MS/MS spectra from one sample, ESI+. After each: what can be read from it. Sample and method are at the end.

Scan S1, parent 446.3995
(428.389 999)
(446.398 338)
Ion formula probably C29H52NO2+. RT 5.1 min.
Fragment ions: 446.398: precursor; 428.389: C29H50NO+ loss of H2O
Possible structures for C29H51NO2 [M+H]+ (probability): Cc1c(C)c2c(c(C)c1NO)CCC(C)(CCCC(C)CCCC(C)CCCC(C)C)O2 0.10; Cc1c(N)c(C)c2c(c1CO)OC(C)(CCCC(C)CCCC(C)CCCC(C)C)CC2 (in silico) 0.04; not listed 0.86

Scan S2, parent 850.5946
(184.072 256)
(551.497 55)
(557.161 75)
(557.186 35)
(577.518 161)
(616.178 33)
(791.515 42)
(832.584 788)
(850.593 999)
Likely the lipid PC 40:6;O (C48H84NO9P, [M+H]+). A better scan would help confirm this. RT 5.1 min.
Fragment ions: 850.593: precursor; 832.584: C48H83NO8P+ loss of H2O; 577.518: C37H69O4+

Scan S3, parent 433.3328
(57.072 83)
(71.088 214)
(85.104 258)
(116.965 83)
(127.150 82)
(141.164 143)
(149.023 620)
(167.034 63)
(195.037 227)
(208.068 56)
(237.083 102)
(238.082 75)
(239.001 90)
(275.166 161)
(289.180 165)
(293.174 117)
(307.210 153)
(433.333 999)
Ion formula C27H45O4+; adduct and structure open. A better scan would help confirm this. RT 5.1 min.

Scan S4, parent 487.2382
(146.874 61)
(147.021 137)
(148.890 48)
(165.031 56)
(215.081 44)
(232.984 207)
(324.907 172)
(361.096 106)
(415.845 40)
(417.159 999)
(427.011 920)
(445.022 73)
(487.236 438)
Ion formula probably C24H41O6P2+. A better scan would help confirm this. RT 5.1 min.

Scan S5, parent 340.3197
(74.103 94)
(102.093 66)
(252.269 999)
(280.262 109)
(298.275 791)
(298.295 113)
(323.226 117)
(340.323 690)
Ion formula probably C21H42NO2+. RT 5.2 min.
Fragment ions: 340.323: precursor; 298.275: C18H36NO2+ loss of C3H6; 252.269: C17H34N+ loss of C4H8O2

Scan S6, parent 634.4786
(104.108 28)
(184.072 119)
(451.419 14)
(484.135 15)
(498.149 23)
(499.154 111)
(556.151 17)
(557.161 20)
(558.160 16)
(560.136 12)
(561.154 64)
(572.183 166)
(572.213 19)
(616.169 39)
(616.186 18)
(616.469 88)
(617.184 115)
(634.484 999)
Ion formula probably C34H69NO7P+. A better scan would help confirm this. RT 5.2 min.

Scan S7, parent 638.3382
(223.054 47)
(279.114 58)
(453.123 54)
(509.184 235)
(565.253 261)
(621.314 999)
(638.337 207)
Ion formula probably C33H54NO7P2+. RT 5.2 min.
Fragment ions: 638.337: precursor; 621.314: C33H51O7P2+ loss of NH3; 565.253: C29H43O7P2+ loss of C4H11N; 509.184: C25H35O7P2+; 453.123: C21H27O7P2+
Possible structures for C33H50O7P2 [M+NH4]+ (probability): CC(C)(C)c1ccc(OP2OCC3(CO2)COP(=O)(Oc2ccc(C(C)(C)C)cc2C(C)(C)C)OC3)c(C(C)(C)C)c1 0.39; not listed 0.61

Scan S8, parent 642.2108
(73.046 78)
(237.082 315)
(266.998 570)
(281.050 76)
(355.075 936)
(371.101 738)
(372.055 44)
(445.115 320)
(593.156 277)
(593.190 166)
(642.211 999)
Likely siloxane background ion. RT 5.2 min.

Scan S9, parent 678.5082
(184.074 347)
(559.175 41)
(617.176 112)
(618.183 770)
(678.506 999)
Ion formula C36H73NO8P+; adduct and structure open. RT 5.2 min.

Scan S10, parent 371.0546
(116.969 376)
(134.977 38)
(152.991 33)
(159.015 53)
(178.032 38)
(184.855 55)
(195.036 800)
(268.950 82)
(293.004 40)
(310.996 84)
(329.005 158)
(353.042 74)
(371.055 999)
Likely metal adduct ion. RT 5.3 min.

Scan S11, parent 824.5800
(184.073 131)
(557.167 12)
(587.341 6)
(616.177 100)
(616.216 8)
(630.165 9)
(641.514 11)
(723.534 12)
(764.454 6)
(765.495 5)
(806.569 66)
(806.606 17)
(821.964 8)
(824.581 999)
Likely the lipid PC 38:5;O (C46H82NO9P, [M+H]+). RT 5.3 min.
Fragment ions: 824.581: precursor; 806.569: C46H81NO8P+ loss of H2O; 723.534: C42H76O7P+; 184.073: C5H15NO4P+

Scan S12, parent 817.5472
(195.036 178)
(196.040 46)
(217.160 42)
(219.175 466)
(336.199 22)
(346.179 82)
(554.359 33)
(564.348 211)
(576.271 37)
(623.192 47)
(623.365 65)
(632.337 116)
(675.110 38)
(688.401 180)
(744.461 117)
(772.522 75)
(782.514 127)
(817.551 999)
Ion C48H73N4O7+, likely [M+NH4]+ of C48H69N3O7; structure open. Likely class: Benzene and substituted derivatives. RT 5.3 min.
Fragment ions: 817.551: precursor; 782.514: C48H68N3O6+ loss of H2O + NH3; 744.461: C44H62N3O7+ loss of C4H11N; 688.401: C40H54N3O7+; 632.337: C36H46N3O7+; 576.271: C32H38N3O7+; 564.348: C33H46N3O5+; 554.359: C32H48N3O5+; 336.199: C22H26NO2+; 219.175: C15H23O+; 217.160: C15H21O+
Possible structures for C48H69N3O7 [M+NH4]+ (probability): CC(C)(C)c1cc(Cn2c(=O)n(Cc3cc(C(C)(C)C)c(O)c(C(C)(C)C)c3)c(=O)n(C(O)c3cc(C(C)(C)C)c(O)c(C(C)(C)C)c3)c2=O)cc(C(C)(C)C)c1O (in silico) 0.12; CC(C)(C)c1cc(Cn2c(=O)n(Cc3cc(C(C)(C)C)c(O)c(C(C)(C)C)c3)c(=O)n(Cc3cc(C(C)(C)C)c(O)c(C(C)(C)CO)c3)c2=O)cc(C(C)(C)C)c1O (in silico) 0.04; not listed 0.84

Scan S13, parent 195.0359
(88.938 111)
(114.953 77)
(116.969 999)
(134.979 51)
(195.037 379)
Likely inorganic or metal-containing ion. RT 5.4 min.

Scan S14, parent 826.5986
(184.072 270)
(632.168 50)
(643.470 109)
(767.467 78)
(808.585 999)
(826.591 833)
A weak lead: PC 38:4;O, C46H84NO9P, [M+H]+. A better scan would help confirm this. RT 5.5 min.
Fragment ions: 826.591: precursor; 808.585: C46H83NO8P+ loss of H2O; 643.470: C36H68O7P+; 184.072: C9H12O4+•

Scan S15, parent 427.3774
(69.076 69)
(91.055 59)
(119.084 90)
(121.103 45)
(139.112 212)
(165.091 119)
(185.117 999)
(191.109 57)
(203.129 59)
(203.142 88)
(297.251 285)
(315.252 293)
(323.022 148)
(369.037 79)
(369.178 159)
Ion C26H51O4+, likely [M+H]+ of C26H50O4; structure open. Likely class: Fatty Acyls. RT 5.6 min.
Fragment ions: 315.252: C18H35O4+; 203.129: C10H19O4+; 185.117: C10H17O3+; 165.091: C10H13O2+; 139.112: C9H15O+; 91.055: C7H7+
Possible structures for C26H50O4 [M+H]+ (probability): bis (2ethylhexyl) sebacate, CCCCC(CC)COC(=O)CCCCCCCCC(=O)OCC(CC)CCCC 0.06; Dioctyl sebacate, CCCCCCCCOC(=O)CCCCCCCCC(=O)OCCCCCCCC 0.04; not listed 0.90

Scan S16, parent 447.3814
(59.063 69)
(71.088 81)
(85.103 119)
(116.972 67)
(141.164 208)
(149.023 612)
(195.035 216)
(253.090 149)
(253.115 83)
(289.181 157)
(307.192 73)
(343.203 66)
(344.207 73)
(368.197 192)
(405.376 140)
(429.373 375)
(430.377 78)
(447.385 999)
Ion C29H51O3+, likely [M+H]+ of C29H50O3; structure open. RT 5.6 min.

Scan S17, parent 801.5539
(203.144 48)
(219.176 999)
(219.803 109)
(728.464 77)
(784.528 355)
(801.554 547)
Tentatively Irganox 3114, CC(C)(C)c1cc(Cn2c(=O)n(Cc3cc(C(C)(C)C)c(O)c(C(C)(C)C)c3)c(=O)n(Cc3cc(C(C)(C)C)c(O)c(C(C)(C)C)c3)c2=O)cc(C(C)(C)C)c1O (C48H69N3O6, [M+NH4]+). Likely class: Benzene and substituted derivatives. RT 5.6 min.
Fragment ions: 801.554: precursor; 784.528: C48H70N3O6+ loss of NH3; 728.464: C44H62N3O6+ loss of C4H11N; 219.176: C15H23O+; 203.144: C14H19O+
Possible structures for C48H69N3O6 [M+NH4]+ (probability): Irganox 3114, CC(C)(C)c1cc(Cn2c(=O)n(Cc3cc(C(C)(C)C)c(O)c(C(C)(C)C)c3)c(=O)n(Cc3cc(C(C)(C)C)c(O)c(C(C)(C)C)c3)c2=O)cc(C(C)(C)C)c1O 0.66; not listed 0.34

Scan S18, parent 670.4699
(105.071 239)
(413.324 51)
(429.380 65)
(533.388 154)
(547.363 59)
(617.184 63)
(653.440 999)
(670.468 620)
Tentatively CCCCCCCCCCCCCCCCCC(=O)OCC(O)C1OC(c2ccc(C)cc2)OC2COC(c3ccc(C)cc3)OC21 or a related isomer (C40H60O7, [M+NH4]+). RT 5.7 min.
Fragment ions: 670.468: precursor; 653.440: C40H61O7+ loss of NH3; 547.363: C32H51O7+
Possible structures for C40H60O7 [M+NH4]+ (probability): CCCCCCCCCCCCCCCCCC(=O)OCC(O)C1OC(c2ccc(C)cc2)OC2COC(c3ccc(C)cc3)OC21 0.59; not listed 0.41

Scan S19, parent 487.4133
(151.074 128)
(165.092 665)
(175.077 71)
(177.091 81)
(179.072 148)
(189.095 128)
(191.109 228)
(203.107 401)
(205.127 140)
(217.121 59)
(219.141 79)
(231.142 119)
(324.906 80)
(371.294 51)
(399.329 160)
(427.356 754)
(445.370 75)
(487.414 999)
Ion formula probably C32H55O3+. RT 5.8 min.
Fragment ions: 487.414: precursor; 445.370: C29H49O3+ loss of C3H6; 427.356: C29H47O2+ loss of C3H8O; 399.329: C27H43O2+ loss of C5H12O; 371.294: C25H39O2+; 203.107: C13H15O2+; 179.072: C10H11O3+; 177.091: C11H13O2+; 175.077: C11H11O2+; 165.092: C10H13O2+
Possible structures for C32H54O3 [M+H]+ (probability): C=CCOCc1c(O)c(C)c(C)c2c1CCC(C)(CCCC(C)CCCC(C)CCCC(C)C)O2 0.21; Cc1c(C)c2c(c(C)c1OCC1CO1)CCC(C)(CCCC(C)CCCC(C)CCCC(C)C)O2 0.19; Cc1c(C)c2c(c(C)c1O)CC(CC1CO1)C(C)(CCCC(C)CCCC(C)CCCC(C)C)O2 0.08; Cc1c(C)c2c(c(C)c1O)CC(OC1CC1)C(C)(CCCC(C)CCCC(C)CCCC(C)C)O2 0.06; not listed 0.46

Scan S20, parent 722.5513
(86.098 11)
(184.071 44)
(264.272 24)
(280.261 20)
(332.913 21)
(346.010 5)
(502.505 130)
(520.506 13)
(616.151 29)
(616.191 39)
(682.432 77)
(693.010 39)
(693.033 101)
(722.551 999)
Ion formula probably C42H77NO6P+. A better scan would help confirm this. RT 5.9 min.

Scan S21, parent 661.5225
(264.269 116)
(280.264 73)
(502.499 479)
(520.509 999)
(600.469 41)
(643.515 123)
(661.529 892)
Likely the lipid PE-Cer 34:1;O2 (C36H73N2O6P, [M+H]+). RT 6.0 min.
Fragment ions: 661.529: precursor; 643.515: C36H72N2O5P+ loss of H2O; 520.509: C34H66NO2+; 502.499: C34H64NO+; 280.264: C18H34NO+; 264.269: C18H34N+

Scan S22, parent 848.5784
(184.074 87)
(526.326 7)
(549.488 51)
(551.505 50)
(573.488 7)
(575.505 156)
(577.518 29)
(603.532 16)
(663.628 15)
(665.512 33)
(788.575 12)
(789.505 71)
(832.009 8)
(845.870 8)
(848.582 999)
Likely the lipid PC 38:4;O (C46H84NO9P, [M+Na]+). A better scan would help confirm this. RT 6.0 min.
Fragment ions: 848.582: precursor; 789.505: C43H75NaO9P+ loss of C3H9N; 526.326: C26H50NNaO6P+

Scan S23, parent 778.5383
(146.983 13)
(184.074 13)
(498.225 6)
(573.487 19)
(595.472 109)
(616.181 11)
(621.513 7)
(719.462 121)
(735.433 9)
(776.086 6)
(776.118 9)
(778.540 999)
Ion formula probably C42H78NNaO8P+. RT 6.0 min.
Fragment ions: 778.540: precursor; 719.462: C39H69NaO8P+ loss of C3H9N; 498.225: C22H38NNaO8P+; 146.983: C2H5NaO4P+

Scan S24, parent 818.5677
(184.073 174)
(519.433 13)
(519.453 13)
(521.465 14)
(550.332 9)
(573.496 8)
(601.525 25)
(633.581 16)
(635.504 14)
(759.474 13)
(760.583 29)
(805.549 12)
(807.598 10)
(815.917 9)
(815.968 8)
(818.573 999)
Ion formula probably C42H81N3O10P+. This ion alone may not settle the call. RT 6.0 min.

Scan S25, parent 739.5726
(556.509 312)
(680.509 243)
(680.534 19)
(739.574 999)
Ion C40H81N2NaO6P+, likely [M+Na]+ of C40H81N2O6P; structure open. Likely class: Sphingolipids. A better scan would help confirm this. RT 6.2 min.
Fragment ions: 739.574: precursor; 680.534: C38H76NNaO5P+ loss of C2H5NO

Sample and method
Species named by the depositors: Homo sapiens/Rattus norvegicus
This injection: method: QTOF positive mode
Data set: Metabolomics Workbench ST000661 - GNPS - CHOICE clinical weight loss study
Tags: Metabolomics Workbench, ST000661, MS analysis
